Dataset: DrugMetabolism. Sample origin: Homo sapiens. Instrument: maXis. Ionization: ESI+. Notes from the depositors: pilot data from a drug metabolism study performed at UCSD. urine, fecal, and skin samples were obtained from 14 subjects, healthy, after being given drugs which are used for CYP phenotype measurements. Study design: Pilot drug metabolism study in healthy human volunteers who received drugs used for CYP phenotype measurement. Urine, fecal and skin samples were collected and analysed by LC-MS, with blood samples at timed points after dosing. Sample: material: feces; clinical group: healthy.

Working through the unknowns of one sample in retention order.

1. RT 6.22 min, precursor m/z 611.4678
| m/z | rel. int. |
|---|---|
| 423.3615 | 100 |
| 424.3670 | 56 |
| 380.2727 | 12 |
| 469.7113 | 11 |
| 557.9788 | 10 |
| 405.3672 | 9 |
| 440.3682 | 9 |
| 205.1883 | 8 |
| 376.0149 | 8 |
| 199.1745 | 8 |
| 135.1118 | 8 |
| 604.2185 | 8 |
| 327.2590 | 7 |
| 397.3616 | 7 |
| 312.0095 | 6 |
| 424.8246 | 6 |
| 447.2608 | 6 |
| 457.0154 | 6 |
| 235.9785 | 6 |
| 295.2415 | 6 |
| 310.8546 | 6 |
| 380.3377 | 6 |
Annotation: Likely formula C39H62O5 ([M+H]+, ion C39H63O5+). Class: Prenol lipids. A better scan would help confirm this.

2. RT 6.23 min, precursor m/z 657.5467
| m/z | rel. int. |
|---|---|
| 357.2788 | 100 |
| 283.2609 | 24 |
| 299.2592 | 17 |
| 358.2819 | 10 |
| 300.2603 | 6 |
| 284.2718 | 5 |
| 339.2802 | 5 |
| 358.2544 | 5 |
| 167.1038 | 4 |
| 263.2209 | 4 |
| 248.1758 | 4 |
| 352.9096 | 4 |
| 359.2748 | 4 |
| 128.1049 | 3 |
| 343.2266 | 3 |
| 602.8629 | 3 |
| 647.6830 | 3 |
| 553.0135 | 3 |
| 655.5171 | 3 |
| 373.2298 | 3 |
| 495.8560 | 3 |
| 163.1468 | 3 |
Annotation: Main product ions: 357.2788 C24H37O2+, 299.2592 C18H35O3+, 283.2609 C18H35O2+. Best ion formula, uncertain: C42H73O5+.
Candidates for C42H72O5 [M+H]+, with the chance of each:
- 0.09 CCCCCCCCC=CCCCCCCCC(=O)OC1CCC2(C)C(C1)CC(O)C1C2CCC2(C)C(C(C)CCC(=O)O)CCC12 (in silico)
- 0.05 CCCCCCCCC=CCCCCCCCC(=O)OC1CCC2(C)C(CCC3C2CC(O)C2(C)C(C(C)CCC(=O)O)CCC32)C1
- 0.03 CCCCCCCCC=CCCCCCCCC(=O)OC1CC2CC(O)CCC2(C)C2CCC3(C)C(C(C)CCC(=O)O)CCC3C12
- 0.83 something else

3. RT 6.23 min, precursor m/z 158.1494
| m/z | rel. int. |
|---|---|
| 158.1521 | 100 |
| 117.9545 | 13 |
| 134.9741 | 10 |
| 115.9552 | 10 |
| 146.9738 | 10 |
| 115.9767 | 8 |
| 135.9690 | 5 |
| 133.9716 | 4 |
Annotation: Likely inorganic or metal-containing ion. A better scan would help confirm this.

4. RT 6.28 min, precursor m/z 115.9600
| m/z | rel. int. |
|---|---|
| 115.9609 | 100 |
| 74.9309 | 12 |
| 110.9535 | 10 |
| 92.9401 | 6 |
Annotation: Likely inorganic or metal-containing ion.

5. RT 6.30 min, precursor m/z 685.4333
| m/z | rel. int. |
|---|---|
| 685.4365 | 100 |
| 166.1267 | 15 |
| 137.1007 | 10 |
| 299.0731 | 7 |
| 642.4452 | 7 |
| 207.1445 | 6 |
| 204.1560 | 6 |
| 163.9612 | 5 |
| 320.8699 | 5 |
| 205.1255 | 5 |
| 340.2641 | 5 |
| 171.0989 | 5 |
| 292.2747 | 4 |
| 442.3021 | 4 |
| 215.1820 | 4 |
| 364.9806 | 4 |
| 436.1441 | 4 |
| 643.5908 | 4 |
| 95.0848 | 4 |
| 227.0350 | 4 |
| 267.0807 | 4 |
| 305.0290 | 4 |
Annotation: The ion is C42H63NaO4P+. Another ion of the same compound would help confirm this.

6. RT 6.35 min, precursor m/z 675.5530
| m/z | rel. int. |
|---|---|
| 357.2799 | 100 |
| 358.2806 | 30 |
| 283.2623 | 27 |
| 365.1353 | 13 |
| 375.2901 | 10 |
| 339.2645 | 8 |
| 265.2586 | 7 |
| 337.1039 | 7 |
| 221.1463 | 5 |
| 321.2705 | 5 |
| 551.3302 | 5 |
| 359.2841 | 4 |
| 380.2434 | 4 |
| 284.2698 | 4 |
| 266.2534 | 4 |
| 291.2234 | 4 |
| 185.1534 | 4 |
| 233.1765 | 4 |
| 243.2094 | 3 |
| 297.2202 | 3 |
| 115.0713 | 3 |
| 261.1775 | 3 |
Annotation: Peaks explained: 375.2901 C24H39O3+, 357.2799 C24H37O2+, 339.2645 C24H35O+, 283.2623 C18H35O2+. Best ion formula, uncertain: C42H75O6+.
Candidates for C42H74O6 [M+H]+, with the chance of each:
- 0.07 CCCCCCC(O)CCCCCCCCCCC(=O)OC1CCC2(C)C(CCC3C2CC(O)C2(C)C(C(C)CCC(=O)O)CCC32)C1 (in silico)
- 0.04 CCCCCCC(O)CCCCCCCCCCC(=O)OC1CCC2(C)C(C1)CC(O)C1C2CCC2(C)C(C(C)CCC(=O)O)CCC12 (in silico)
- 0.89 something else

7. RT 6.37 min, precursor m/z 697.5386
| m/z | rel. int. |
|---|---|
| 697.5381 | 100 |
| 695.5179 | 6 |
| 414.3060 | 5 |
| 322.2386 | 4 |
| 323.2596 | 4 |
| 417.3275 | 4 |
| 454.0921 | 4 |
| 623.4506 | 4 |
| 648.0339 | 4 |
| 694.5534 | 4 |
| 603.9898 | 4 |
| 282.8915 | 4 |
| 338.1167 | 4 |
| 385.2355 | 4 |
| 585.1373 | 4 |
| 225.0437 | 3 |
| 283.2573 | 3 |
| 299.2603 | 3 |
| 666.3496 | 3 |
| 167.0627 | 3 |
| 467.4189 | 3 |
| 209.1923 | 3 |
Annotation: Best ion formula, uncertain: C42H74NaO6+. Another ion of the same compound would help confirm this.

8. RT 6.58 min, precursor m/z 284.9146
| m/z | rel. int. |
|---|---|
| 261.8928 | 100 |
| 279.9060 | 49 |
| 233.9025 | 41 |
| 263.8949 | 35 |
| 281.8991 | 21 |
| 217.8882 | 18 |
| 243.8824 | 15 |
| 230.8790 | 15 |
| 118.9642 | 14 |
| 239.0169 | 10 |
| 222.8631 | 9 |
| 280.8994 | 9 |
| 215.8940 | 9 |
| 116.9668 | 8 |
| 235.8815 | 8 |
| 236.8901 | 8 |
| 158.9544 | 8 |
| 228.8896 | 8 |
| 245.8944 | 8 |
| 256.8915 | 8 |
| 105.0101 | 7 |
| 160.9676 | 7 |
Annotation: Likely inorganic or metal-containing ion. A better scan would help confirm this.

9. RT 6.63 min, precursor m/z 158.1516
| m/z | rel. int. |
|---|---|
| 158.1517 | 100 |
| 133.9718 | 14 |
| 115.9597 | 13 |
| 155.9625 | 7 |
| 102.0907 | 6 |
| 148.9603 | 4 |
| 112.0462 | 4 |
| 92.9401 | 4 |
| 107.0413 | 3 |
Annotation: Likely inorganic or metal-containing ion. A better scan would help confirm this.

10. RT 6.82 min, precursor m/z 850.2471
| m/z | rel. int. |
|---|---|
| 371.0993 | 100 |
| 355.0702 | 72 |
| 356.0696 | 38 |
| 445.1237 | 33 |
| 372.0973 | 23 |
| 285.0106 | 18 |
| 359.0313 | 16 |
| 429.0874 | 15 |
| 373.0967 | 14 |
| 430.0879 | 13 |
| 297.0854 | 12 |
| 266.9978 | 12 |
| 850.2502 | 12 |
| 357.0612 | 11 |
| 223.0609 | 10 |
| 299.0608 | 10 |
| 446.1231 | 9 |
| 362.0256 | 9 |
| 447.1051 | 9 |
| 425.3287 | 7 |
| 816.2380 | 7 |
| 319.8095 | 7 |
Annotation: Likely siloxane background ion. A better scan would help confirm this.

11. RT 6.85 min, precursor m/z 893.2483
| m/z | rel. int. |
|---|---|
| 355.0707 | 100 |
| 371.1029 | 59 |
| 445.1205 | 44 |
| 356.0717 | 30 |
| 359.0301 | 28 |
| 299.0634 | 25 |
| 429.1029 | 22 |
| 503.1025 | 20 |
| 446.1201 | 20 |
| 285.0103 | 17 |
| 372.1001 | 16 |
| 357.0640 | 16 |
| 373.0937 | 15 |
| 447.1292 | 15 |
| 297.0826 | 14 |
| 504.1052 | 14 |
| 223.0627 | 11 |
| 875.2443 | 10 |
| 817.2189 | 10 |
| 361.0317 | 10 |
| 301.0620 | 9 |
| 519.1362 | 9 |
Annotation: Likely siloxane background ion. A better scan would help confirm this.

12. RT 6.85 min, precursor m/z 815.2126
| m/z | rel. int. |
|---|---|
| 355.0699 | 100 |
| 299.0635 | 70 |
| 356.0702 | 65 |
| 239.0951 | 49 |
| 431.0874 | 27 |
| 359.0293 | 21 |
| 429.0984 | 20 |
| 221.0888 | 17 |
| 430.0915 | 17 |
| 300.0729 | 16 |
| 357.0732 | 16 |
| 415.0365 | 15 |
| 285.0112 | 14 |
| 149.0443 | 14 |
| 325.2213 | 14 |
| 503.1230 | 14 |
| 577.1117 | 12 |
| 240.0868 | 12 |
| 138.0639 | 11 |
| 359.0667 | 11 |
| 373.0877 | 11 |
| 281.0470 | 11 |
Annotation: Likely siloxane background ion. A better scan would help confirm this.

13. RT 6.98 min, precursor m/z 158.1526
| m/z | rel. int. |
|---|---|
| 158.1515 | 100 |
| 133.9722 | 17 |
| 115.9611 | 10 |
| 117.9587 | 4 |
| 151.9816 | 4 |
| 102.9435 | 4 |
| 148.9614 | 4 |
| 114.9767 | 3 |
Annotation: Likely inorganic or metal-containing ion.

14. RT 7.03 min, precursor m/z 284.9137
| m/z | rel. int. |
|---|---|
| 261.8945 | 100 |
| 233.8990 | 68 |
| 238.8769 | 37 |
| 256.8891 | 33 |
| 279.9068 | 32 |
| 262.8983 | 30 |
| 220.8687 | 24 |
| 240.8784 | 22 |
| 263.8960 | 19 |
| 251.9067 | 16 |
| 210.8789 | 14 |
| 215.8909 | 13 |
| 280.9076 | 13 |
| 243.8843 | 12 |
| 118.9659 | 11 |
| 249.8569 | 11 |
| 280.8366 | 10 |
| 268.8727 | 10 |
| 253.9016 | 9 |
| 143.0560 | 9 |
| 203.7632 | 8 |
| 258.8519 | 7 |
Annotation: Likely inorganic or metal-containing ion. A better scan would help confirm this.

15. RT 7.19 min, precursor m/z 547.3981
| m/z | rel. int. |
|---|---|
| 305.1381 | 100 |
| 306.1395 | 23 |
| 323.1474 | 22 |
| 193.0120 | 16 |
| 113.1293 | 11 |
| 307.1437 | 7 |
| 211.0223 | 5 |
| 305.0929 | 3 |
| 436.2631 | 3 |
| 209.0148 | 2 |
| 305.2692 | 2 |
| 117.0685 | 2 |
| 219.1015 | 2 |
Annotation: Likely formula C33H54O6 ([M+H]+, ion C33H55O6+).
Candidates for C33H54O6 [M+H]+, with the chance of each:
- 0.30 Tris(2-ethylhexyl)trimellitate, CCCCC(CC)COC(=O)c1ccc(C(=O)OCC(CC)CCCC)c(C(=O)OCC(CC)CCCC)c1
- 0.14 trioctyl benzene-1,2,4-tricarboxylate, CCCCCCCCOC(=O)c1ccc(C(=O)OCCCCCCCC)c(C(=O)OCCCCCCCC)c1
- 0.09 tris(6-methylheptyl) benzene-1,2,4-tricarboxylate, CC(C)CCCCCOC(=O)c1ccc(C(=O)OCCCCCC(C)C)c(C(=O)OCCCCCC(C)C)c1
- 0.04 trioctan-2-yl benzene-1,2,4-tricarboxylate, CCCCCCC(C)OC(=O)c1ccc(C(=O)OC(C)CCCCCC)c(C(=O)OC(C)CCCCCC)c1
- 0.43 something else
